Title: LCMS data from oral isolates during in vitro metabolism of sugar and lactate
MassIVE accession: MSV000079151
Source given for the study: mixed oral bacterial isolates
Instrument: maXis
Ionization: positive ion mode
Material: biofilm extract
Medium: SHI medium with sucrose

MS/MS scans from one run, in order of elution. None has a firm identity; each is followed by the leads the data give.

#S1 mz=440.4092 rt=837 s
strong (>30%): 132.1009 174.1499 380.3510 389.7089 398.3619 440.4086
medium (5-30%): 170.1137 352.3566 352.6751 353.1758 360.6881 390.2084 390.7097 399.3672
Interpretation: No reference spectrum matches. Formula candidates: C27H54NO3+ (score 0.47, explains 54%). Mass differences fit C3H6 to 398.3619.

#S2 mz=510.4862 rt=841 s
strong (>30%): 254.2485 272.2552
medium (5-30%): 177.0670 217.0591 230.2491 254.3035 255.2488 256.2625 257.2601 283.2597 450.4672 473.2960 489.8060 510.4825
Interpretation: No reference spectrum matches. Formula candidates: C32H64NO3+ (score 0.28, explains 42%).

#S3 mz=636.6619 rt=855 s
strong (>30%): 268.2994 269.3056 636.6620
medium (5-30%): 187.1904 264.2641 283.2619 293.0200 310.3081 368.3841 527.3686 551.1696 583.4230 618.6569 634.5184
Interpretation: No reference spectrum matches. Formula candidates: C42H86NO2+ (score 0.35, explains 54%).

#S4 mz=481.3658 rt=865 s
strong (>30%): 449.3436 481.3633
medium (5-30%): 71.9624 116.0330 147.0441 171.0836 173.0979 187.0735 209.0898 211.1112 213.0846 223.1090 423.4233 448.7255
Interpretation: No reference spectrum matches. No confident formula. Fragments with one fitting formula: 116.0330 C4H6NO3+.

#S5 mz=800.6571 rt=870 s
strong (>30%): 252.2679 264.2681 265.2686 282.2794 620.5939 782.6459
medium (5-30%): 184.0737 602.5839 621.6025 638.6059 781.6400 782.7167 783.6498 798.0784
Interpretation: Tentatively the lipid HexCer 40:1;O3 (C46H89NO9, [M+H]+).
Peak assignments: 184.0737 C12H10NO+; 252.2679 C17H34N+; 264.2681 C18H34N+; 282.2794 C18H36NO+; 602.5839 C40H76NO2+; 620.5939 C40H78NO3+; 638.6059 C40H80NO4+; 782.6459 C46H88NO8+ loss of H2O
